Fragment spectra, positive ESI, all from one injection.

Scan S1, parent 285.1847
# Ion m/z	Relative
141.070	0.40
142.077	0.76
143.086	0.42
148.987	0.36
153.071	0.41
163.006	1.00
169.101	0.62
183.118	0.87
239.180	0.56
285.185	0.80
Composition C19H25O2+; not identified further. Some main peaks are unassigned, so the spectrum may be mixed. RT = 3.0 min CE 15.

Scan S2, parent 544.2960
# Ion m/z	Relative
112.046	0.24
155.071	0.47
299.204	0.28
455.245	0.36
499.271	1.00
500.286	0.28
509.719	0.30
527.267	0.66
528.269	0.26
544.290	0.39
Neutral losses: NH3 to 527.267. RT = 3.1 min CE 15.

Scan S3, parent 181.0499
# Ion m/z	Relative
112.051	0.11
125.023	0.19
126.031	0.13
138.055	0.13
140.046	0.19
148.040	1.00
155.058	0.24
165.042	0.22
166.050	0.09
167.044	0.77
Tentative composition C9H9O4+. The call may need more than this one scan. Some main peaks are unassigned, so the spectrum may be mixed. RT = 1.6 min CE 15.

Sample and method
Acquired on: Waters SYNAPT G2-S
